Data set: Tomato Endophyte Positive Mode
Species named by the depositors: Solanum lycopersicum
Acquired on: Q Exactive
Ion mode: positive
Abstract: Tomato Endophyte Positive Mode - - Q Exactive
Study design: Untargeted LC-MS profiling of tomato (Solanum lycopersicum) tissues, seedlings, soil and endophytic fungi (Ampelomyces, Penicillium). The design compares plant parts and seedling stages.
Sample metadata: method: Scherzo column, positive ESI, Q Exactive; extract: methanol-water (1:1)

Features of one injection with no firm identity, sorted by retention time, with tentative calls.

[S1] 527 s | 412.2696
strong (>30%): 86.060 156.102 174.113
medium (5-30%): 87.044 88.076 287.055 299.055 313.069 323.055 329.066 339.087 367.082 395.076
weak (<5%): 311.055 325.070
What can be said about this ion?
Tentative composition C22H38NO6+. (p = 0.68).
Peak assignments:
m/z 174.113 C8H16NO3+
m/z 156.102 C8H14NO2+
m/z 88.076 C4H10NO+
m/z 87.044 C4H7O2+
m/z 86.060 C4H8NO+

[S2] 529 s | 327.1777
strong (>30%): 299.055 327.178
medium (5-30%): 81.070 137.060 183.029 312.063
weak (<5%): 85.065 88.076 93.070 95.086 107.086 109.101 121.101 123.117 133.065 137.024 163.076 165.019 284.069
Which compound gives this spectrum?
Fragments with one fitting formula: 123.117 C9H15+, 109.101 C8H13+, 107.086 C8H11+, 95.086 C7H11+, 88.076 C4H10NO+, 81.070 C6H9+.

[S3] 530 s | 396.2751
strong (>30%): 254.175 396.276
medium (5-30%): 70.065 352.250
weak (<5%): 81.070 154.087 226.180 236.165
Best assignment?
Tentative composition C22H38NO5+. (p = 0.51).
Peak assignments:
m/z 396.276 precursor
m/z 352.250 C20H34NO4+ (C2H4O lost)
m/z 254.175 C14H24NO3+ (C8H14O2 lost)
m/z 236.165 C14H22NO2+ (C8H16O3 lost)
m/z 226.180 C13H24NO2+ (C9H14O3 lost)
m/z 154.087 C8H12NO2+
m/z 81.070 C6H9+
m/z 70.065 C4H8N+

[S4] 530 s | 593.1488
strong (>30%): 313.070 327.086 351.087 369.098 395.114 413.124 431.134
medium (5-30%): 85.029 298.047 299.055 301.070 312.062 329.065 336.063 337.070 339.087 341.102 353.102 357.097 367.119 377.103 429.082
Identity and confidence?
Tentative composition C27H29O15+. A better scan would help confirm this. (p = 0.68).
Peak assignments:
m/z 431.134 C22H23O9+ (C5H6O6 lost)
m/z 429.082 C21H17O10+ (C6H12O5 lost)
m/z 413.124 C22H21O8+ (C5H8O7 lost)
m/z 395.114 C22H19O7+ (C5H10O8 lost)
m/z 377.103 C22H17O6+
m/z 369.098 C20H17O7+
m/z 367.119 C21H19O6+
m/z 357.097 C19H17O7+
m/z 353.102 C20H17O6+
m/z 351.087 C20H15O6+
m/z 341.102 C19H17O6+
m/z 339.087 C19H15O6+
m/z 337.070 C19H13O6+
m/z 336.063 C19H12O6+•
m/z 329.065 C17H13O7+
m/z 327.086 C18H15O6+
m/z 313.070 C17H13O6+
m/z 301.070 C16H13O6+
m/z 299.055 C16H11O6+
m/z 85.029 C4H5O2+

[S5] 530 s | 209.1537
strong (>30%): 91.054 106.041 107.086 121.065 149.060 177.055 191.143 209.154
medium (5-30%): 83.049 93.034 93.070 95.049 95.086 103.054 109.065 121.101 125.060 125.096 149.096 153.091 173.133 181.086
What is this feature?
Ion C13H21O2+, likely [M+H]+ of C13H20O2; structure open. (p = 0.81).
Peak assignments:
m/z 209.154 precursor
m/z 191.143 C13H19O+ (H2O lost)
m/z 173.133 C13H17+ (2 H2O lost)
m/z 153.091 C9H13O2+ (C4H8 lost)
m/z 149.096 C10H13O+ (C3H8O lost)
m/z 125.096 C8H13O+ (C5H8O lost)
m/z 125.060 C7H9O2+ (C6H12 lost)
m/z 121.065 C8H9O+ (C5H12O lost)
m/z 109.065 C7H9O+ (C6H12O lost)
m/z 107.086 C8H11+ (C5H10O2 lost)
m/z 106.041 C7H6O+•
m/z 103.054 C8H7+ (C5H14O2 lost)
m/z 95.086 C7H11+ (C6H10O2 lost)
m/z 95.049 C6H7O+ (C7H14O lost)
m/z 93.070 C7H9+ (C6H12O2 lost)
m/z 93.034 C6H5O+ (C7H16O lost)
m/z 91.054 C7H7+ (C6H14O2 lost)
m/z 83.049 C5H7O+ (C8H14O lost)
Candidates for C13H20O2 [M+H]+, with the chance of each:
10% CC(=O)C=CC12OC1(C)CCCC2(C)C
6% hydroxy-beta-ionone, CC(=O)C=CC1=C(C)CC(O)CC1(C)C
84% something else

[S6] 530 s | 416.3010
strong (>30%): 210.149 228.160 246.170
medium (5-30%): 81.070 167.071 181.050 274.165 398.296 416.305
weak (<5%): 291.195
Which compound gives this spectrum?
Ion C22H42NO6+, likely [M+H]+ of C22H41NO6; structure open. (p = 0.77).
Peak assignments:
m/z 416.305 precursor
m/z 274.165 C13H24NO5+ (C9H18O lost)
m/z 246.170 C12H24NO4+ (C10H18O2 lost)
m/z 228.160 C12H22NO3+ (C10H20O3 lost)
m/z 210.149 C12H20NO2+
m/z 181.050 C9H9O4+
m/z 167.071 C9H11O3+
m/z 81.070 C6H9+

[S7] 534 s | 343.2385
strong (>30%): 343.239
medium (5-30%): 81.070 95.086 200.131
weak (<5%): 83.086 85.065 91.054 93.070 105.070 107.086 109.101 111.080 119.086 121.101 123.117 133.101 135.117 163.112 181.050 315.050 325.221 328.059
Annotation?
Tentative composition C21H31N2O2+. Another ion of the same compound would help confirm this. (p = 0.66).
Peak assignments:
m/z 343.239 precursor
m/z 200.131 C13H16N2+•
m/z 163.112 C11H15O+ (C10H16N2O lost)
m/z 135.117 C10H15+
m/z 133.101 C10H13+
m/z 123.117 C9H15+
m/z 119.086 C9H11+
m/z 111.080 C7H11O+
m/z 109.101 C8H13+
m/z 107.086 C8H11+
m/z 105.070 C8H9+
m/z 95.086 C7H11+
m/z 93.070 C7H9+
m/z 91.054 C7H7+
m/z 85.065 C5H9O+
m/z 83.086 C6H11+
m/z 81.070 C6H9+

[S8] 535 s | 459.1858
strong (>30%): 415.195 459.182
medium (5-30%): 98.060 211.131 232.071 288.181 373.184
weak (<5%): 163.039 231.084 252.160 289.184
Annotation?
Ion C19H32NaO11+, likely [M+Na]+ of C19H32O11; structure open. (p = 0.80).
Peak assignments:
m/z 459.182 precursor
m/z 415.195 C18H32NaO9+ (CO2 lost)
m/z 373.184 C16H30NaO8+ (C3H2O3 lost)
m/z 231.084 C8H16NaO6+
m/z 211.131 C10H20NaO3+
m/z 163.039 C9H7O3+

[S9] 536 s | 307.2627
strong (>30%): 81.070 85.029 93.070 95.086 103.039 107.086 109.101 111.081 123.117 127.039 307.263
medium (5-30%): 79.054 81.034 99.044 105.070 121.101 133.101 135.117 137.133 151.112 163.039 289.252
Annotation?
Losses from the precursor: H2O to 289.252. Fragments with one fitting formula: 151.112 C10H15O+, 137.133 C10H17+, 135.117 C10H15+, 133.101 C10H13+, 123.117 C9H15+, 111.081 C7H11O+, 109.101 C8H13+, 107.086 C8H11+, 105.070 C8H9+, 103.039 C4H7O3+, 99.044 C5H7O2+, 95.086 C7H11+, 93.070 C7H9+, 85.029 C4H5O2+, 81.070 C6H9+, 81.034 C5H5O+, 79.054 C6H7+.

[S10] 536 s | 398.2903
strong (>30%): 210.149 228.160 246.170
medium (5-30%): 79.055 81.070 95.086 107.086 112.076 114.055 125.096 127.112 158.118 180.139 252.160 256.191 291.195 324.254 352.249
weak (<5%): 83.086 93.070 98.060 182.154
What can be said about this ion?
Tentative composition C22H40NO5+. (p = 0.59).
Peak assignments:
m/z 352.249 C20H34NO4+ (C2H6O lost)
m/z 324.254 C19H34NO3+ (C3H6O2 lost)
m/z 256.191 C14H26NO3+ (C8H14O2 lost)
m/z 252.160 C14H22NO3+ (C8H18O2 lost)
m/z 246.170 C12H24NO4+ (C10H16O lost)
m/z 228.160 C12H22NO3+ (C10H18O2 lost)
m/z 210.149 C12H20NO2+ (C10H20O3 lost)
m/z 182.154 C11H20NO+
m/z 180.139 C11H18NO+
m/z 158.118 C8H16NO2+
m/z 127.112 C8H15O+
m/z 125.096 C8H13O+
m/z 114.055 C5H8NO2+
m/z 112.076 C6H10NO+
m/z 107.086 C8H11+
m/z 98.060 C5H8NO+
m/z 95.086 C7H11+
m/z 93.070 C7H9+
m/z 83.086 C6H11+
m/z 81.070 C6H9+
m/z 79.055 C6H7+

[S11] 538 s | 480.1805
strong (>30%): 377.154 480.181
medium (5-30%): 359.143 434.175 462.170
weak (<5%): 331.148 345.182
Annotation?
Ion C22H30N3O7S+, likely [M+H]+ of C22H29N3O7S; structure open. A better scan would help confirm this. (p = 0.73).
Peak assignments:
m/z 480.181 precursor
m/z 462.170 C22H28N3O6S+ (H2O lost)
m/z 434.175 C21H28N3O5S+ (CH2O2 lost)
m/z 377.154 C19H25N2O4S+ (C3H5NO3 lost)
m/z 359.143 C19H23N2O3S+ (C3H7NO4 lost)
m/z 345.182 C19H25N2O4+ (C3H5NO3S lost)
m/z 331.148 C18H23N2O2S+ (C4H7NO5 lost)

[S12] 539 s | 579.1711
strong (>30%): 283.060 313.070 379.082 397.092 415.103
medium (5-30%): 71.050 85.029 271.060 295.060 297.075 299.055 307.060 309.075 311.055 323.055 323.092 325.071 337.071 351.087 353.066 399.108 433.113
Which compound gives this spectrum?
Tentatively isovitexin 2''-O-rhamnoside, CC1OC(OC2C(c3c(O)cc4oc(-c5ccc(O)cc5)cc(=O)c4c3O)OC(CO)C(O)C2O)C(O)C(O)C1O or a related isomer (C27H30O14, [M+H]+). (p = 0.68).
Peak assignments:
m/z 433.113 C21H21O10+ (C6H10O4 lost)
m/z 415.103 C21H19O9+ (C6H12O5 lost)
m/z 399.108 C21H19O8+ (C6H12O6 lost)
m/z 397.092 C21H17O8+ (C6H14O6 lost)
m/z 353.066 C19H13O7+
m/z 351.087 C20H15O6+
m/z 337.071 C19H13O6+
m/z 325.071 C18H13O6+
m/z 323.092 C19H15O5+
m/z 323.055 C18H11O6+
m/z 313.070 C17H13O6+
m/z 311.055 C17H11O6+
m/z 309.075 C18H13O5+
m/z 307.060 C18H11O5+
m/z 299.055 C16H11O6+
m/z 297.075 C17H13O5+
m/z 295.060 C17H11O5+
m/z 283.060 C16H11O5+
m/z 271.060 C15H11O5+
m/z 85.029 C4H5O2+
m/z 71.050 C4H7O+

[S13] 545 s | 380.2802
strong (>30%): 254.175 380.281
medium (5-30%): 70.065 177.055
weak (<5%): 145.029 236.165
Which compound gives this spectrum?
Composition C22H38NO4+; not identified further. A better scan would help confirm this. (p = 0.90).
Peak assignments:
m/z 380.281 precursor
m/z 254.175 C14H24NO3+ (C8H14O lost)
m/z 236.165 C14H22NO2+ (C8H16O2 lost)
m/z 177.055 C10H9O3+
m/z 145.029 C9H5O2+
m/z 70.065 C4H8N+

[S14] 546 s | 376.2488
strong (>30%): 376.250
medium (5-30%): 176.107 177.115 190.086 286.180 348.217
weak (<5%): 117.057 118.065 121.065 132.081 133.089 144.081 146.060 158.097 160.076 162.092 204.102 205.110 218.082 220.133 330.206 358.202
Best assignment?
Ion C22H34NO4+, likely [M+H]+ of C22H33NO4; structure open. A better scan would help confirm this. (p = 0.74).
Peak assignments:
m/z 376.250 precursor
m/z 348.217 C20H30NO4+ (C2H4 lost)
m/z 330.206 C20H28NO3+ (C2H6O lost)
m/z 286.180 C18H24NO2+ (C4H10O2 lost)
m/z 220.133 C13H18NO2+ (C9H16O2 lost)
m/z 218.082 C12H12NO3+ (C10H22O lost)
m/z 205.110 C12H15NO2+•
m/z 204.102 C12H14NO2+ (C10H20O2 lost)
m/z 190.086 C11H12NO2+ (C11H22O2 lost)
m/z 176.107 C11H14NO+
m/z 162.092 C10H12NO+
m/z 160.076 C10H10NO+
m/z 158.097 C11H12N+
m/z 146.060 C9H8NO+
m/z 144.081 C10H10N+
m/z 132.081 C9H10N+
m/z 121.065 C8H9O+
m/z 118.065 C8H8N+

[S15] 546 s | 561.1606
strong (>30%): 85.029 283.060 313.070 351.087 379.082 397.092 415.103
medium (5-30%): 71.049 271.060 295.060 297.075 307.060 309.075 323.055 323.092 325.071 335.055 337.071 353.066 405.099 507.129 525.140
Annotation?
[M+H]+ of C27H28O13; probably cassiaoccidentalin A, CC1OC(c2c(O)cc3oc(-c4ccc(O)cc4)cc(=O)c3c2O)C(OC2OC(C)C(O)C(O)C2O)C(=O)C1O or a near isomer. (p = 0.89).
Peak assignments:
m/z 525.140 C27H25O11+ (2 H2O lost)
m/z 507.129 C27H23O10+ (3 H2O lost)
m/z 415.103 C21H19O9+ (C6H10O4 lost)
m/z 397.092 C21H17O8+ (C6H12O5 lost)
m/z 379.082 C21H15O7+ (C6H14O6 lost)
m/z 353.066 C19H13O7+
m/z 351.087 C20H15O6+
m/z 337.071 C19H13O6+
m/z 335.055 C19H11O6+
m/z 325.071 C18H13O6+
m/z 323.092 C19H15O5+
m/z 323.055 C18H11O6+
m/z 313.070 C17H13O6+
m/z 309.075 C18H13O5+
m/z 307.060 C18H11O5+
m/z 297.075 C17H13O5+
m/z 295.060 C17H11O5+
m/z 283.060 C16H11O5+
m/z 271.060 C15H11O5+
m/z 85.029 C4H5O2+
m/z 71.049 C4H7O+
Candidates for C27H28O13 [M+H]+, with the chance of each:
16% cassiaoccidentalin A, CC1OC(c2c(O)cc3oc(-c4ccc(O)cc4)cc(=O)c3c2O)C(OC2OC(C)C(O)C(O)C2O)C(=O)C1O
4% CC1OC(c2c(O)cc(O)c3c(=O)cc(-c4ccc(O)cc4)oc23)C(OC2OC(C)C(O)C(O)C2O)C(=O)C1O
80% something else
